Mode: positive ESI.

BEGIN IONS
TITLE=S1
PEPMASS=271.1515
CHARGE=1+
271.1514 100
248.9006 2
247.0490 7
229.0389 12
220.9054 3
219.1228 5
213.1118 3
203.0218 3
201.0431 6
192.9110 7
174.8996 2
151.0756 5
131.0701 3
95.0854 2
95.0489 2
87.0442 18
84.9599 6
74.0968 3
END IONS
Ion formula probably C12H24NaO5+. Elutes at 1.3 min.

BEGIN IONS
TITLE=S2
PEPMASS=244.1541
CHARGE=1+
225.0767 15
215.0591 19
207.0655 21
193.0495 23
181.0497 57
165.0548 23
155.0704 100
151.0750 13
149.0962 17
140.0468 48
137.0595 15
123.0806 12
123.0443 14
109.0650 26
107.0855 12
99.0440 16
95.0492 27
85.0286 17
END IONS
C12H22NO4+; most likely C12H18O4 as [M+NH4]+. No structure assigned. (p = 0.81). Elutes at 1.3 min.
Peaks: 155.0704 C8H11O3+ | 151.0750 C9H11O2+ | 149.0962 C10H13O+ | 140.0468 C7H8O3+• | 123.0806 C8H11O+ | 123.0443 C7H7O2+ | 109.0650 C7H9O+ | 107.0855 C8H11+ | 99.0440 C5H7O2+ | 95.0492 C6H7O+ | 85.0286 C4H5O2+

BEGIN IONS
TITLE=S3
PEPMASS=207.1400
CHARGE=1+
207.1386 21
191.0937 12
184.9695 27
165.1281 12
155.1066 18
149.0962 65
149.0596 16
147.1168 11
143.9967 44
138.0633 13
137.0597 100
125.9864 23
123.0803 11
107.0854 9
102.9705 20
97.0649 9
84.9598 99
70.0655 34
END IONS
By mass alone: 165.1281 C11H17O+. Elutes at 1.4 min.

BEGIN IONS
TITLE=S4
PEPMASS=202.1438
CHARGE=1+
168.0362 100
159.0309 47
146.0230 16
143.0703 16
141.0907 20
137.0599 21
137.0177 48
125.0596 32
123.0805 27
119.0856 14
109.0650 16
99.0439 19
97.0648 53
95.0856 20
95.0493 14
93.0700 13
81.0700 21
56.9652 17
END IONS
C10H20NO3+; most likely C10H16O3 as [M+NH4]+. No structure assigned. (p = 0.81). Elutes at 1.2 min.
Peaks: 143.0703 C7H11O3+ | 141.0907 C8H13O2+ | 125.0596 C7H9O2+ | 123.0805 C8H11O+ | 119.0856 C9H11+ | 109.0650 C7H9O+ | 99.0439 C5H7O2+ | 97.0648 C6H9O+ | 95.0856 C7H11+ | 95.0493 C6H7O+ | 93.0700 C7H9+ | 81.0700 C6H9+

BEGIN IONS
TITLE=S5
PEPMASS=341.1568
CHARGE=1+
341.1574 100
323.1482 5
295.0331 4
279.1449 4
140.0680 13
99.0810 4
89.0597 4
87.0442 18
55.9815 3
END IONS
Mass differences fit H2O to 323.1482. By mass alone: 99.0810 C6H11O+, 89.0597 C4H9O2+, 87.0442 C4H7O2+. Often a marker: 89.0597 (polyethylene glycol unit); isomers are possible. Elutes at 1.3 min.

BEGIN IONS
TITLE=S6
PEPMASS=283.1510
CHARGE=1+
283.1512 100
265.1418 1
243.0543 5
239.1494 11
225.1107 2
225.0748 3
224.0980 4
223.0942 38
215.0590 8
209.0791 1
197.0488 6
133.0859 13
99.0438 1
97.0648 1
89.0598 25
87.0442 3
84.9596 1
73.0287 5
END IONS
C13H24NaO5+; most likely C13H24O5 as [M+Na]+. No structure assigned. This scan alone may not settle the call. (p = 0.71). Elutes at 1.3 min.
Peaks: 283.1512 precursor | 225.0748 C9H14NaO5+ | 223.0942 C10H16NaO4+ | 133.0859 C6H13O3+ | 89.0598 C4H9O2+ | 87.0442 C4H7O2+ | 73.0287 C3H5O2+

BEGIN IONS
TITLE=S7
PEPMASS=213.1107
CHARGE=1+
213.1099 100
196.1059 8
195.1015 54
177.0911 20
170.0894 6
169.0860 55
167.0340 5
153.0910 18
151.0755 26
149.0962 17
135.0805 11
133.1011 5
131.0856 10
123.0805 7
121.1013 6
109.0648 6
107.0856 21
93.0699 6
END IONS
Mass differences fit H2O to 195.1015. Candidate ion formulas, none certain: C11H17O4+ 0.87. Assuming C11H17O4+: assigned ions: 195.1015 C11H15O3+, 177.0911 C11H13O2+, 169.0860 C9H13O3+, 153.0910 C9H13O2+, 151.0755 C9H11O2+, 149.0962 C10H13O+, 135.0805 C9H11O+, 133.1011 C10H13+, 131.0856 C10H11+, 123.0805 C8H11O+, 121.1013 C9H13+, 109.0648 C7H9O+, 107.0856 C8H11+, 93.0699 C7H9+. Elutes at 1.4 min.

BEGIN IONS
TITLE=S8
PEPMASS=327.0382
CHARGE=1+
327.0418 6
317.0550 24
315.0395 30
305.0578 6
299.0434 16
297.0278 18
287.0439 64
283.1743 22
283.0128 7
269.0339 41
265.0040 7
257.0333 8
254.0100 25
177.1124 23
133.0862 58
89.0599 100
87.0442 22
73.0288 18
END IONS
Mass differences fit CO to 299.0434, CH2O to 297.0278. By mass alone: 89.0599 C4H9O2+, 87.0442 C4H7O2+, 73.0288 C3H5O2+. Often a marker: 89.0599 (polyethylene glycol unit); isomers are possible. Candidate ion formulas, none certain: C10H17O8P2+ 0.16. Elutes at 1.3 min.

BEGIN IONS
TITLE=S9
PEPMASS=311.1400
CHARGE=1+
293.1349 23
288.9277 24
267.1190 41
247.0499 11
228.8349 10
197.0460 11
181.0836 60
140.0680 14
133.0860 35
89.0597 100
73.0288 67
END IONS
By mass alone: 89.0597 C4H9O2+, 73.0288 C3H5O2+. Often a marker: 89.0597 (polyethylene glycol unit); isomers are possible. Elutes at 1.3 min.

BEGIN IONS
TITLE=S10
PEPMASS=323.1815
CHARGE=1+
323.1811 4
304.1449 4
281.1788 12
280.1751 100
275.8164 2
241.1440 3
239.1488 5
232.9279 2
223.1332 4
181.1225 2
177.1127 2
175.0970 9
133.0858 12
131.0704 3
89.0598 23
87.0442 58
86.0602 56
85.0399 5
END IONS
Mass differences fit HNCO to 280.1751. By mass alone: 89.0598 C4H9O2+, 87.0442 C4H7O2+, 86.0602 C4H8NO+. Often a marker: 89.0598 (polyethylene glycol unit); isomers are possible. Candidate ion formulas, none certain: C13H27N2O7+ 0.31. Elutes at 1.3 min.

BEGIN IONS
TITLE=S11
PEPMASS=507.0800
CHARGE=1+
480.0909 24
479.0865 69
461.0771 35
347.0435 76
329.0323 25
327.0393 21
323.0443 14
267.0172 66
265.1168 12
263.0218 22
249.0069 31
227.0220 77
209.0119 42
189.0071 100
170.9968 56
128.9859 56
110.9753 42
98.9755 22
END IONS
Reads as metal adduct ion. (p = 0.75). Elutes at 1.4 min.

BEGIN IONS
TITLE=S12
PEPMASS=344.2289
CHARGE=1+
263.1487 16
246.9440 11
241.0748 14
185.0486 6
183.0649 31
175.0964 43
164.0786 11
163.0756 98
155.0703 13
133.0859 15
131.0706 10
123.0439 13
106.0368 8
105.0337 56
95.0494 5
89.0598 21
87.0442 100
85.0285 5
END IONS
[M+NH4]+ of C14H30O8; best candidate, uncertain: heptaethylene glycol, OCCOCCOCCOCCOCCOCCOCCO. (p = 0.70). Elutes at 1.4 min.
Structure candidates for C14H30O8 [M+NH4]+, most likely first: heptaethylene glycol, OCCOCCOCCOCCOCCOCCOCCO, p=70% | none of these, p=30%
Peaks: 263.1487 C12H23O6+ | 183.0649 C9H11O4+ | 175.0964 C8H15O4+ | 163.0756 C10H11O2+ | 155.0703 C8H11O3+ | 133.0859 C6H13O3+ | 131.0706 C6H11O3+ | 123.0439 C7H7O2+ | 105.0337 C7H5O+ | 95.0494 C6H7O+ | 89.0598 C4H9O2+ | 87.0442 C4H7O2+ | 85.0285 C4H5O2+

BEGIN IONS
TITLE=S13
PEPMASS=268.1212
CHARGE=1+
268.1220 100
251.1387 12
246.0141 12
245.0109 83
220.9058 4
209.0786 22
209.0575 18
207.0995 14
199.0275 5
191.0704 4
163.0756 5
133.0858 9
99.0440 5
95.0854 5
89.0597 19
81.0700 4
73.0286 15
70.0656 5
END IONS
By mass alone: 95.0854 C7H11+, 89.0597 C4H9O2+, 81.0700 C6H9+, 73.0286 C3H5O2+, 70.0656 C4H8N+. Often a marker: 89.0597 (polyethylene glycol unit); isomers are possible. Elutes at 1.3 min.

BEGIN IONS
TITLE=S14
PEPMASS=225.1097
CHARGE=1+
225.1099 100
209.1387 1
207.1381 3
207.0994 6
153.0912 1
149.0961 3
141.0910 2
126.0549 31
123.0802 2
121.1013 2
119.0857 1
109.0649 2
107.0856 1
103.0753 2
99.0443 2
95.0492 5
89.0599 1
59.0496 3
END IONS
Ion formula probably C10H18NaO4+. This scan alone may not settle the call. Elutes at 1.4 min.

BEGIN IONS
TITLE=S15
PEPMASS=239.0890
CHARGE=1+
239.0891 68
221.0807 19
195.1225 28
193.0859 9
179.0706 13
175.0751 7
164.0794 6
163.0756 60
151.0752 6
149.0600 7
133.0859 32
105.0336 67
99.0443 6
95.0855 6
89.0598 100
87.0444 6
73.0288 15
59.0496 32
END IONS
Ion formula probably C10H16NaO5+. Another ion of the same compound would help confirm this. (p = 0.75). Elutes at 1.3 min.
Peaks: 239.0891 precursor | 179.0706 C10H11O3+ | 163.0756 C10H11O2+ | 151.0752 C9H11O2+ | 149.0600 C9H9O2+ | 133.0859 C6H13O3+ | 105.0336 C7H5O+ | 99.0443 C5H7O2+ | 95.0855 C7H11+ | 89.0598 C4H9O2+ | 87.0444 C4H7O2+ | 73.0288 C3H5O2+ | 59.0496 C3H7O+

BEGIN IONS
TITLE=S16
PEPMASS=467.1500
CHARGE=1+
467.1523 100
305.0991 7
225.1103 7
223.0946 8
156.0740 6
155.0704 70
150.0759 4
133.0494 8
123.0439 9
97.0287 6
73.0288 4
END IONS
Ion formula probably C20H28NaO11+. This scan alone may not settle the call. (p = 0.69). Elutes at 1.4 min.
Peaks: 467.1523 precursor | 305.0991 C14H18NaO6+ | 225.1103 C10H18NaO4+ | 223.0946 C10H16NaO4+ | 155.0704 C8H11O3+ | 133.0494 C5H9O4+ | 123.0439 C7H7O2+ | 97.0287 C5H5O2+ | 73.0288 C3H5O2+

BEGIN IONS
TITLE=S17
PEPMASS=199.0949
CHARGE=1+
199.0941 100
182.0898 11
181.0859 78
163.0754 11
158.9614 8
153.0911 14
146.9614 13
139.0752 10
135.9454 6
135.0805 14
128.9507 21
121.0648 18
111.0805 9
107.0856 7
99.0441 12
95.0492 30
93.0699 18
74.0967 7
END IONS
By mass alone: 107.0856 C8H11+, 93.0699 C7H9+. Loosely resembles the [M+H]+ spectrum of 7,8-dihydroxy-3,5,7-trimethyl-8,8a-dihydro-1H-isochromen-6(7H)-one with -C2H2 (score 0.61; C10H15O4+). Elutes at 1.4 min.

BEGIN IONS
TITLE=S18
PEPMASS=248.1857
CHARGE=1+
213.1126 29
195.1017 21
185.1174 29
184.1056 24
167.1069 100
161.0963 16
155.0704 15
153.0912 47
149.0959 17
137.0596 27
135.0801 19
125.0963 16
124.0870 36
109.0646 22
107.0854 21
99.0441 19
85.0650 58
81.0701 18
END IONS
C12H26NO4+; most likely C12H22O4 as [M+NH4]+. No structure assigned. (p = 0.81). Elutes at 1.4 min.
Peaks: 185.1174 C10H17O3+ | 167.1069 C10H15O2+ | 153.0912 C9H13O2+ | 149.0959 C10H13O+ | 135.0801 C9H11O+ | 125.0963 C8H13O+ | 109.0646 C7H9O+ | 107.0854 C8H11+ | 99.0441 C5H7O2+ | 85.0650 C5H9O+ | 81.0701 C6H9+

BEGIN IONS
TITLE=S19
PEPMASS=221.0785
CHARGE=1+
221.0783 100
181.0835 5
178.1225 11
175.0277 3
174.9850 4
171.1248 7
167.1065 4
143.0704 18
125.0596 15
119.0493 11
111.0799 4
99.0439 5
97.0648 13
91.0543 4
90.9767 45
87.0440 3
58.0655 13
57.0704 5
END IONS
Ion formula probably C10H14NaO4+. This scan alone may not settle the call. Elutes at 1.3 min.

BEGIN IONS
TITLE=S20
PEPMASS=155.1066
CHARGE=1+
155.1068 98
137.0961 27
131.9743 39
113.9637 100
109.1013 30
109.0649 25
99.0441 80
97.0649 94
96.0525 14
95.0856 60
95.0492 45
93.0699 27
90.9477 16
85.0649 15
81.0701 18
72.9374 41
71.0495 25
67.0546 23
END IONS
The ion is C9H15O2+. Possibly formed in the source. (p = 1.00). Elutes at 1.4 min.
Peaks: 155.1068 precursor | 137.0961 C9H13O+ | 109.1013 C8H13+ | 109.0649 C7H9O+ | 99.0441 C5H7O2+ | 97.0649 C6H9O+ | 95.0856 C7H11+ | 95.0492 C6H7O+ | 93.0699 C7H9+ | 85.0649 C5H9O+ | 81.0701 C6H9+ | 71.0495 C4H7O+ | 67.0546 C5H7+

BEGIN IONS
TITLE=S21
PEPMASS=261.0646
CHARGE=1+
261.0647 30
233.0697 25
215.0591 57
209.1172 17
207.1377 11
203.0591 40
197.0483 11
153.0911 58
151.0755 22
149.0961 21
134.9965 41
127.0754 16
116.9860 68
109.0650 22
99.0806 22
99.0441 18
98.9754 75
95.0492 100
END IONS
Likely calcium adduct ion: CaC9H17O6+. (p = 0.55). Elutes at 1.4 min.

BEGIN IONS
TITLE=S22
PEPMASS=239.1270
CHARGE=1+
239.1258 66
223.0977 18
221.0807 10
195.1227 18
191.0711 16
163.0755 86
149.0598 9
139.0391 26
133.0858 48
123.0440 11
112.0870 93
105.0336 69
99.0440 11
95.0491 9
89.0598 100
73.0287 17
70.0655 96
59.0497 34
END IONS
By mass alone: 89.0598 C4H9O2+, 73.0287 C3H5O2+, 70.0655 C4H8N+, 59.0497 C3H7O+. Often a marker: 89.0598 (polyethylene glycol unit), 70.0655 (proline immonium); isomers are possible. Elutes at 1.4 min.

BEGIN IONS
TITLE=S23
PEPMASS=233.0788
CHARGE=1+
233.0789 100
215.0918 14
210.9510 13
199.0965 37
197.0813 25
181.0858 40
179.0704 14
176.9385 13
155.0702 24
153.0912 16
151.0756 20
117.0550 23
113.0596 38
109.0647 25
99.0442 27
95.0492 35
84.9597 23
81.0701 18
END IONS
C11H14NaO4+; most likely C11H14O4 as [M+Na]+. No structure assigned. (p = 0.74). Elutes at 1.3 min.
Peaks: 233.0789 precursor | 197.0813 C10H13O4+ | 181.0858 C10H13O3+ | 179.0704 C10H11O3+ | 155.0702 C8H11O3+ | 153.0912 C9H13O2+ | 151.0756 C9H11O2+ | 117.0550 C5H9O3+ | 113.0596 C6H9O2+ | 109.0647 C7H9O+ | 99.0442 C5H7O2+ | 95.0492 C6H7O+ | 81.0701 C6H9+

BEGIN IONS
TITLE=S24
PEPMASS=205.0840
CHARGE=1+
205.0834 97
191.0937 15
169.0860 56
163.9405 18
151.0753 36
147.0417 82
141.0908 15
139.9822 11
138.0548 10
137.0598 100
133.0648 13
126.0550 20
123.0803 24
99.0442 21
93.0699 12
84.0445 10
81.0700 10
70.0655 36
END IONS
By mass alone: 93.0699 C7H9+, 84.0445 C4H6NO+, 81.0700 C6H9+, 70.0655 C4H8N+. Often a marker: 70.0655 (proline immonium); isomers are possible. Elutes at 1.2 min.

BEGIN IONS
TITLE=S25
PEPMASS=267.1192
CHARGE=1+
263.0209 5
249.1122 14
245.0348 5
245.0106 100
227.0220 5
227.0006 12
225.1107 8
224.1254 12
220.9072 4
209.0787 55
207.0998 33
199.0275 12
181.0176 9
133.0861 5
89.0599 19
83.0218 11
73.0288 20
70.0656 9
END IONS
By mass alone: 89.0599 C4H9O2+, 73.0288 C3H5O2+, 70.0656 C4H8N+. Often a marker: 89.0599 (polyethylene glycol unit); isomers are possible. Elutes at 1.3 min.

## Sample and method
Sample origin: Homo sapiens
Acquired on: Q Exactive
Study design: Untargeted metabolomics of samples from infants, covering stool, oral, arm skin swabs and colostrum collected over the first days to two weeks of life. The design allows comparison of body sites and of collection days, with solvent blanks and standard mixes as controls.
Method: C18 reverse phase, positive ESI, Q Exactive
Time: day 8
Extract: ethanol-water (9:1)
Material: oral cavity swab
Accession: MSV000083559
